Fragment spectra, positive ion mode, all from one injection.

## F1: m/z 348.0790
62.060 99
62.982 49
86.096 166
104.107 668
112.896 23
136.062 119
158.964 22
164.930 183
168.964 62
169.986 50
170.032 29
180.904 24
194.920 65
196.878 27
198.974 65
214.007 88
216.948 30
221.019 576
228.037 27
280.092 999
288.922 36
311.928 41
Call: Fragments with one fitting formula: 136.062 C5H6N5+, 104.107 C5H14NO+, 86.096 C5H12N+, 62.060 C2H8NO+. Possible markers: 104.107 (choline), 86.096 (leucine or isoleucine immonium). Formula: undetermined. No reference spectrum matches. RT 0.3 min.

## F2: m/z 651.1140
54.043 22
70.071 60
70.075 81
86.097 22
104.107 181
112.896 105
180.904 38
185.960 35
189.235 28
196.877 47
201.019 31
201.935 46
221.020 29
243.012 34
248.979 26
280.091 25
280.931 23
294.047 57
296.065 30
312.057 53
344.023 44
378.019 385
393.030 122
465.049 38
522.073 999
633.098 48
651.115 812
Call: Losses from the precursor: C5H7NO3 to 522.073. Fragments with one fitting formula: 104.107 C5H14NO+. Possible markers: 104.107 (choline). Formula: undetermined. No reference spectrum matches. RT 0.4 min.

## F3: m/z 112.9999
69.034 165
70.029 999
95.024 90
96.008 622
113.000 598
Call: Best ion formula, uncertain: C3H6KO2+. Another ion of the same compound would help confirm this. RT 0.7 min.

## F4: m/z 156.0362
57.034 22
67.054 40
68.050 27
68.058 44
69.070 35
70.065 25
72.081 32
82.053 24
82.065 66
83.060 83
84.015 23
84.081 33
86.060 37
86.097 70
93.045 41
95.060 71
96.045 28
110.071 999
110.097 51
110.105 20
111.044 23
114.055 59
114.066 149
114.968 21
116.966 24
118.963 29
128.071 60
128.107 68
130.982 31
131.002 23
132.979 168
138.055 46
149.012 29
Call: Fragments with one fitting formula: 95.060 C5H7N2+, 83.060 C4H7N2+, 82.065 C5H8N+. Formula: undetermined. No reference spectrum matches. RT 0.7 min.

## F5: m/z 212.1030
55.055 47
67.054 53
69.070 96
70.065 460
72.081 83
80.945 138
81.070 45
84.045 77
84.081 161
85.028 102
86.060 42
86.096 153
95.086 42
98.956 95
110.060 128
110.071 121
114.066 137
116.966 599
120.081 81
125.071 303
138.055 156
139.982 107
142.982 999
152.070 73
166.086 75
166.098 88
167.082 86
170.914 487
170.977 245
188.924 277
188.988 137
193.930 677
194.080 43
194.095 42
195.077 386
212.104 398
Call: Best ion formula, uncertain: C9H14N3O3+. This spectrum alone may not be enough to confirm it. Much of the strong signal is not assigned to this ion. RT 1.0 min.

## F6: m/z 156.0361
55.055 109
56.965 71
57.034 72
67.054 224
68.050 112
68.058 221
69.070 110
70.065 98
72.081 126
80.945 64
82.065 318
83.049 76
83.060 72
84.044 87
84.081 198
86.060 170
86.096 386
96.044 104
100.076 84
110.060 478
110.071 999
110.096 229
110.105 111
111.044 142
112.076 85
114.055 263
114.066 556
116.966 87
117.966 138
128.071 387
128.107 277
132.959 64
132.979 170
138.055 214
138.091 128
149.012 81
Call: Fragments with one fitting formula: 110.060 C6H8NO+, 96.044 C5H6NO+, 84.044 C4H6NO+, 83.060 C4H7N2+, 83.049 C5H7O+, 82.065 C5H8N+. Formula: undetermined. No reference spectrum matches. RT 1.9 min.

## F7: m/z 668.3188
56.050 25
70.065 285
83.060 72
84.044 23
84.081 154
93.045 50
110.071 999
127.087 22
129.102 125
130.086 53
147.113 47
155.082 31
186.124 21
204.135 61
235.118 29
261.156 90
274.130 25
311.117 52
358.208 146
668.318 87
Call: C28H46N9O8S+; most likely C28H45N9O8S as [M+H]+. No structure assigned. RT 2.2 min.
Chance of each structure for C28H45N9O8S [M+H]+: CSCCC(NC(C)=O)C(=O)NC(Cc1cnc[nH]1)C(=O)N1CCCC1C(=O)NCC(=O)NCC(=O)NC(CCCCN)C(=O)O (in silico) (0.18); other (0.82)
Peak assignments: 70.065 = C4H8N+; 83.060 = C4H7N2+; 84.081 = C5H10N+; 93.045 = C5H5N2+; 110.071 = C5H8N3+; 129.102 = C6H13N2O+; 130.086 = C6H12NO2+; 147.113 = C6H15N2O2+; 204.135 = C8H18N3O3+; 358.208 = C15H28N5O5+; 668.318 = C28H46N9O8S+ (precursor)

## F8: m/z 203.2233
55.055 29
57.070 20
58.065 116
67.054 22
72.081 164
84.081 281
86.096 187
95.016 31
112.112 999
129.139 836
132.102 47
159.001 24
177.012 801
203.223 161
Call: [M+H]+ of C10H26N4, probably Spermine, NCCCNCCCCNCCCN. RT 2.5 min.

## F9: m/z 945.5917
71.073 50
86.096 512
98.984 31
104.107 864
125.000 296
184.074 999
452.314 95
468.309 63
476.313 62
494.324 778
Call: Fragments with one fitting formula: 104.107 C5H14NO+, 86.096 C5H12N+. Possible markers: 104.107 (choline). Formula: undetermined. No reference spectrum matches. RT 2.9 min.

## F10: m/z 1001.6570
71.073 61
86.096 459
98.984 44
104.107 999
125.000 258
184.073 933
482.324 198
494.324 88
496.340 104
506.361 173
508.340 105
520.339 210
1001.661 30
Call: Fragments with one fitting formula: 104.107 C5H14NO+, 86.096 C5H12N+. Possible markers: 104.107 (choline). Formula: undetermined. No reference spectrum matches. RT 2.9 min.

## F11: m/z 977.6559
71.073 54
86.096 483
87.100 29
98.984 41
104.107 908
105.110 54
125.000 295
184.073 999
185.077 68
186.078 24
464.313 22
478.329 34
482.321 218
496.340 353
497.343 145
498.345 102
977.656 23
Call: Fragments with one fitting formula: 104.107 C5H14NO+, 86.096 C5H12N+. Possible markers: 104.107 (choline). Formula: undetermined. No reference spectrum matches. RT 3.0 min.

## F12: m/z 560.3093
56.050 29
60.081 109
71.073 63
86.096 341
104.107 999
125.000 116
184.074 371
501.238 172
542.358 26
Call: Likely the lipid LPC 18:1 (C26H52NO7P, [M+K]+). RT 3.0 min.
Peak assignments: 60.081 = C3H10N+; 86.096 = C5H12N+; 104.107 = C5H14NO+; 501.238 = C23H43KO7P+ (C3H9N lost)

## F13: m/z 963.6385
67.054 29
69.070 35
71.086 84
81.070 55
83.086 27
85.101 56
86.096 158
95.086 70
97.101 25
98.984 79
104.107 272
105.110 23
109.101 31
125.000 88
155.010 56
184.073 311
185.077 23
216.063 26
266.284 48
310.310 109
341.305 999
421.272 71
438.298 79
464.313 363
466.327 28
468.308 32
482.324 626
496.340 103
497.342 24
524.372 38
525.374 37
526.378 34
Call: Best ion formula, uncertain: C46H97N2O14P2+. Class: Glycerophospholipids. RT 3.1 min.
Peak assignments: 71.086 = C5H11+; 81.070 = C6H9+; 85.101 = C6H13+; 86.096 = C5H12N+; 95.086 = C7H11+; 98.984 = H4O4P+; 104.107 = C5H14NO+; 125.000 = C2H6O4P+; 155.010 = C3H8O5P+; 184.073 = C5H15NO4P+; 266.284 = C18H36N+; 310.310 = C20H40NO+; 341.305 = C21H41O3+; 438.298 = C21H45NO6P+; 464.313 = C23H47NO6P+; 482.324 = C23H49NO7P+; 496.340 = C24H51NO7P+

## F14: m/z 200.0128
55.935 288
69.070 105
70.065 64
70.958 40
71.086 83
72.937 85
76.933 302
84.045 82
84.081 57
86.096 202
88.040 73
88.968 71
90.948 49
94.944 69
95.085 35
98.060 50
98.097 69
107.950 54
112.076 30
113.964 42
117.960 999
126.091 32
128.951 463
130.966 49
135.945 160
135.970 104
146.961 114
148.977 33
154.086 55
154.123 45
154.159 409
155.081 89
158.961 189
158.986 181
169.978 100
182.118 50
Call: Likely inorganic or metal-containing ion. RT 5.9 min.

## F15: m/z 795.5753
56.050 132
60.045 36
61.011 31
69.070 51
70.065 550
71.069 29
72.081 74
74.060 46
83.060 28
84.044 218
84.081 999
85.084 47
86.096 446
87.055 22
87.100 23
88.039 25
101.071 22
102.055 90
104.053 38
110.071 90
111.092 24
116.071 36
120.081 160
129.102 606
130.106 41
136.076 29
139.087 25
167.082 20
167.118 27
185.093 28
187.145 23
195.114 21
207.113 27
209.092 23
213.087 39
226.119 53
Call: Fragments with one fitting formula: 129.102 C6H13N2O+, 120.081 C8H10N+, 110.071 C5H8N3+, 102.055 C4H8NO2+, 86.096 C5H12N+, 84.081 C5H10N+, 84.044 C4H6NO+, 72.081 C4H10N+, 70.065 C4H8N+, 69.070 C5H9+, 56.050 C3H6N+. Possible markers: 120.081 (phenylalanine immonium), 86.096 (leucine or isoleucine immonium), 84.081 (lysine or pipecolate immonium). Formula: undetermined. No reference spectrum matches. RT 6.1 min.

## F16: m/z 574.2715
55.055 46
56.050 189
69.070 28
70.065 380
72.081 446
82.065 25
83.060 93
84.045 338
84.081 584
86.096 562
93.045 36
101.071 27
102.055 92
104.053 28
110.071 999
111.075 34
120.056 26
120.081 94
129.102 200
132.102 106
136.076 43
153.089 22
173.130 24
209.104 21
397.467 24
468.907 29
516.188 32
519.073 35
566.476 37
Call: Fragments with one fitting formula: 132.102 C6H14NO2+, 129.102 C6H13N2O+, 120.081 C8H10N+, 110.071 C5H8N3+, 102.055 C4H8NO2+, 86.096 C5H12N+, 84.081 C5H10N+, 84.045 C4H6NO+, 83.060 C4H7N2+, 72.081 C4H10N+, 70.065 C4H8N+, 56.050 C3H6N+. Possible markers: 110.071 (histidine immonium), 86.096 (leucine or isoleucine immonium), 84.081 (lysine or pipecolate immonium). Tentative formulas, best first: C24H40N5O11+ 0.13. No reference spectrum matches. RT 6.1 min.

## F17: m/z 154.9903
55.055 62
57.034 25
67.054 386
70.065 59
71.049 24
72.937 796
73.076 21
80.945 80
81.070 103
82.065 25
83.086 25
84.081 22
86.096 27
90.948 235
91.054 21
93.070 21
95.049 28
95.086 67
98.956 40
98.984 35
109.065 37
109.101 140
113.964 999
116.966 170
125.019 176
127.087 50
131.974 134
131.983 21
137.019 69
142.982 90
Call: Probably not a sample metabolite as such: iron adduct ion, FeC4H7N2O+. RT 7.5 min.

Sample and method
Sample origin: Mus musculus
Acquired on: Q Exactive
Preparation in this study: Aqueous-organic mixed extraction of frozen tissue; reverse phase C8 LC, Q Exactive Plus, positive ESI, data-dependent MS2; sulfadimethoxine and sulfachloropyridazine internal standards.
Time: 12 days post infection
Method: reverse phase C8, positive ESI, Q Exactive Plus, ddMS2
Setting: 2.5 cm from anus
Health: Chagas disease
Treatment: Trypanosoma cruzi infection
Material: large intestine tissue
Project: Mice GIMap Large-Intestine Positive
Accession: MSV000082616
